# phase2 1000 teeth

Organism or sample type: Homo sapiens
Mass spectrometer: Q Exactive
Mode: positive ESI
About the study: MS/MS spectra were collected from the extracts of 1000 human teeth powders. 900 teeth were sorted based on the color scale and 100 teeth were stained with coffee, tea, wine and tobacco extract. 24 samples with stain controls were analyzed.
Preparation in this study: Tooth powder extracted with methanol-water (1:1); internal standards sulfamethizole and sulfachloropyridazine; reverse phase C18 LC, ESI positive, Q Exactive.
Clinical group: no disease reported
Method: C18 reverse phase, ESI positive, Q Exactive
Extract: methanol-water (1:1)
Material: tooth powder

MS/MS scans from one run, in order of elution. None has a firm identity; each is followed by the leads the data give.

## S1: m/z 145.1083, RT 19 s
86.0601 (999) C4H8NO+ (loss of CH5N3) / 128.0817 (313) C5H10N3O+ (loss of NH3) / 145.1082 (262) C5H13N4O+ (precursor) / 86.0964 (108) / 128.1068 (95)
Assignment: Likely 4-guanidinobutanamide, NC(=O)CCCN=C(N)N (C5H12N4O, [M+H]+). Likely class: Carboxylic acids and derivatives. Estimated probability 0.86.
Candidates for C5H12N4O [M+H]+, with the chance of each: 0.86 4-guanidinobutanamide, NC(=O)CCCN=C(N)N; 0.04 4-(hydrazinylmethylideneamino)butanamide, NN=CNCCCC(N)=O; 0.10 none of these

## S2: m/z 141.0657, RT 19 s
123.0551 (999) C6H7N2O+ (loss of H2O) / 141.0657 (220) C6H9N2O2+ (precursor) / 81.0448 (217) C4H5N2+ (loss of C2H4O2) / 95.0603 (118) C5H7N2+ (loss of CH2O2)
Assignment: [M+H]+ of C6H8N2O2; best candidate, uncertain: imidazole propionate, O=C(O)CCc1c[nH]cn1. Likely class: Azoles. Estimated probability 0.53.
Candidates for C6H8N2O2 [M+H]+, with the chance of each: 0.53 imidazole propionate, O=C(O)CCc1c[nH]cn1; 0.05 2-(1,2-dihydropyrazin-2-yl)acetic acid, O=C(O)CC1C=NC=CN1; 0.42 none of these

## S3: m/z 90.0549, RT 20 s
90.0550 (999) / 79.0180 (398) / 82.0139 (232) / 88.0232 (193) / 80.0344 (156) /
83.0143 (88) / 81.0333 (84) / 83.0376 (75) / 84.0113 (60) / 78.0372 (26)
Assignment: Tentative composition C3H8NO2+.

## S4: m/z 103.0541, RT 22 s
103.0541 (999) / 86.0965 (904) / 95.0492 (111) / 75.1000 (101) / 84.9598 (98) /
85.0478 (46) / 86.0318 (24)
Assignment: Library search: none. No formula scored well.

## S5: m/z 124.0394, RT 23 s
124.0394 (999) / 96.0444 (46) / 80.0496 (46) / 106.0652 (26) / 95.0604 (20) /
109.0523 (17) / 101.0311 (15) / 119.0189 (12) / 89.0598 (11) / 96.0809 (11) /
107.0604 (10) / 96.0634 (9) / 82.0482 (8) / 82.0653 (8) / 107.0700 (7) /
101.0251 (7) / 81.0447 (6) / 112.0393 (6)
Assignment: Ion formula C6H6NO2+; adduct and structure open. A better scan would help confirm this.

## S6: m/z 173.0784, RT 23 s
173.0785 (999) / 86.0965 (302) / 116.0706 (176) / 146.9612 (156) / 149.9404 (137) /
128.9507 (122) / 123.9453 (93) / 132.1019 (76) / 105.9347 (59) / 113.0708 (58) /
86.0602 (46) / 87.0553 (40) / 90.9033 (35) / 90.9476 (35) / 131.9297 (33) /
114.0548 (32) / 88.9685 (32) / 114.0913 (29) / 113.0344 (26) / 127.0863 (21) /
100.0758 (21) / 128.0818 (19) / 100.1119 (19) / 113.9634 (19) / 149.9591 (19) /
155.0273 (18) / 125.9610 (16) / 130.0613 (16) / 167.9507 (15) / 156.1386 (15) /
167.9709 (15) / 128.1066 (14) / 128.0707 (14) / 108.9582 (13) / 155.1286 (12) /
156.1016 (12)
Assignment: Reads as inorganic or metal-containing ion. A better scan would help confirm this. Estimated probability 0.78.

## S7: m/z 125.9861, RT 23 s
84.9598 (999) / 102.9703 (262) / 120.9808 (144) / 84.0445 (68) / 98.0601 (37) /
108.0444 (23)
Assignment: Probably not a sample metabolite as such: calcium adduct ion, CaC3H4NO2+. Estimated probability 0.65.

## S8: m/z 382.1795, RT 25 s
121.0648 (999) C8H9O+ / 181.0971 (541) C9H13N2O2+ / 138.0913 (421) C8H12NO+ / 245.0954 (334) C10H17N2O3S+ (loss of C8H11NO) / 125.0709 (37) /
227.0850 (30)
Assignment: Ion C18H28N3O4S+, likely [M+H]+ of C18H27N3O4S; structure open. Estimated probability 0.72.

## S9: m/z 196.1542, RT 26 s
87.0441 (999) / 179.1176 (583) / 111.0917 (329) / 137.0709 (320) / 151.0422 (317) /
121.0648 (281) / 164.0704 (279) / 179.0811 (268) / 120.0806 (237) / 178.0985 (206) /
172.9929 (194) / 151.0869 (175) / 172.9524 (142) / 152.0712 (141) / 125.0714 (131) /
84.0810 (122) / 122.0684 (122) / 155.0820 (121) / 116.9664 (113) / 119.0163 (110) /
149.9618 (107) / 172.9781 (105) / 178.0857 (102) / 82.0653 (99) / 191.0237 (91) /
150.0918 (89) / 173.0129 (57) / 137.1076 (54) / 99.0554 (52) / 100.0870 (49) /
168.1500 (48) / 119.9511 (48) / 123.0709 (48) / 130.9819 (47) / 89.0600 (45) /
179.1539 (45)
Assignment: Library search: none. No formula scored well. By mass alone: 137.1076 C8H13N2+, 111.0917 C6H11N2+.

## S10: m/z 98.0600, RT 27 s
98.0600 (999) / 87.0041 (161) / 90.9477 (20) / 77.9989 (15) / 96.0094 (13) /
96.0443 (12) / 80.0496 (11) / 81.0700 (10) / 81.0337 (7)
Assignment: Ion formula C5H8NO+; adduct and structure open.

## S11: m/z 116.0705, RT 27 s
116.0705 (999) C5H10NO2+ (precursor) / 84.0445 (468) C4H6NO+ (loss of CH4O) / 88.0757 (247) C4H10NO+ (loss of CO) / 98.0601 (197) C5H8NO+ (loss of H2O) / 98.0711 (168) /
99.0440 (158) C5H7O2+ (loss of NH3) / 93.0368 (152) / 81.0700 (140) / 98.0963 (103) / 98.9900 (60) /
75.0262 (43) / 98.0060 (35) / 99.0804 (35) / 79.0543 (33) / 93.0423 (23) /
86.0965 (21) / 92.9481 (16) / 88.0474 (15) / 100.9929 (15)
Assignment: Ion C5H10NO2+, likely [M+H]+ of C5H9NO2; structure open. Estimated probability 0.78.
Candidates for C5H9NO2 [M+H]+, with the chance of each: 0.09 2-methoxy-3,4-dihydro-2H-pyrrol-5-ol, COC1CCC(O)=N1; 0.03 methyl 4-iminobutanoate, COC(=O)CCC=N; 0.88 none of these

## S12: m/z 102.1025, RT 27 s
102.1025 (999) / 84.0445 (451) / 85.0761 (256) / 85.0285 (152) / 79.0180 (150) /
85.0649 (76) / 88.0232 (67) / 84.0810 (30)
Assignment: Ion C4H12N3+, likely [M+H]+ of C4H11N3; structure open.

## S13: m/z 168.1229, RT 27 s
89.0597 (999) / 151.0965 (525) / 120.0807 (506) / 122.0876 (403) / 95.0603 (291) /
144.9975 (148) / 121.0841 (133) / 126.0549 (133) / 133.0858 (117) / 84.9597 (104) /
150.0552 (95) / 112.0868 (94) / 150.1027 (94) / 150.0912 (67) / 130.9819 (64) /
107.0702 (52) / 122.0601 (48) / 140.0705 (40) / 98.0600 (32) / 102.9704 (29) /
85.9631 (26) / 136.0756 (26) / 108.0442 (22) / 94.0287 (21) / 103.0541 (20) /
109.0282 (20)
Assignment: Ion formula C6H18NO4+; adduct and structure open. A better scan would help confirm this.

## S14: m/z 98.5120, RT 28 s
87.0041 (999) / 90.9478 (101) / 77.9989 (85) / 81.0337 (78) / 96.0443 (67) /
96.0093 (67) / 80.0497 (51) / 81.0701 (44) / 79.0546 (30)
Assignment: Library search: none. No formula scored well.

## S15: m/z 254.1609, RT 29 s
254.1613 (999) C11H20N5O2+ (precursor) / 195.1127 (790) C10H15N2O2+ (loss of CH5N3) / 194.1288 (186) C10H16N3O+ (loss of CH4N2O) / 167.1180 (71) C9H15N2O+ (loss of C2H5N3O) / 237.1356 (59) /
98.0600 (29) / 121.0841 (26) / 125.0709 (26) / 120.0806 (19) / 169.0971 (16)
Assignment: [M+H]+ of C11H19N5O2; a weak lead is Verpacamide A, NC(N)=NCCCC1NC(=O)C2CCCN2C1=O or something close to it. Likely class: Carboxylic acids and derivatives. Estimated probability 0.60.
Candidates for C11H19N5O2 [M+H]+, with the chance of each: 0.60 Verpacamide A, NC(N)=NCCCC1NC(=O)C2CCCN2C1=O; 0.40 none of these

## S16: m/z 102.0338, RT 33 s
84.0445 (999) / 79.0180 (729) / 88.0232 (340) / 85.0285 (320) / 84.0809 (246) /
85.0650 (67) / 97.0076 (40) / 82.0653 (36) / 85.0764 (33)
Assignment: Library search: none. No formula scored well.
